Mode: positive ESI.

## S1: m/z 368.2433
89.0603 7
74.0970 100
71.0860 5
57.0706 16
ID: Best ion formula, uncertain: C20H34NO5+. (p = 0.85). Observed at 9.0 min.
Peak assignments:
  57.0706: C4H9+
  71.0860: C5H11+
  74.0970: C4H12N+

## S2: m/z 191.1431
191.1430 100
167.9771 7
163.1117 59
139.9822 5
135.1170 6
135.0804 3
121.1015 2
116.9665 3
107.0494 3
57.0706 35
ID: The ion is C13H19O+. A better scan would help confirm this. (p = 0.98). Observed at 9.0 min.
Peak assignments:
  57.0706: C4H9+
  107.0494: C7H7O+ (C6H12 lost)
  121.1015: C9H13+ (C4H6O lost)
  135.0804: C9H11O+ (C4H8 lost)
  135.1170: C10H15+ (C3H4O lost)
  163.1117: C11H15O+ (C2H4 lost)
  191.1430: C13H19O+ (precursor)

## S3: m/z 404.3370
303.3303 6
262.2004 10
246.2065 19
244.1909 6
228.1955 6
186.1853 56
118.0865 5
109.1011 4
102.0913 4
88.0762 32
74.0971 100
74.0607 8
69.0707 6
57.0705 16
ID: Best ion formula, uncertain: C22H46NO5+. (p = 0.81). Observed at 9.0 min.
Peak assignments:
  57.0705: C4H9+
  69.0707: C5H9+
  74.0607: C3H8NO+
  74.0971: C4H12N+
  88.0762: C4H10NO+
  102.0913: C5H12NO+
  109.1011: C8H13+
  118.0865: C5H12NO2+
  186.1853: C11H24NO+
  244.1909: C13H26NO3+
  246.2065: C13H28NO3+

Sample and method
Instrument: Q Exactive HF
Preparation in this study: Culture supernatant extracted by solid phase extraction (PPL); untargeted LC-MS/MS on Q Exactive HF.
Run type: medium control
Extract: solid phase extraction (PPL)
Title: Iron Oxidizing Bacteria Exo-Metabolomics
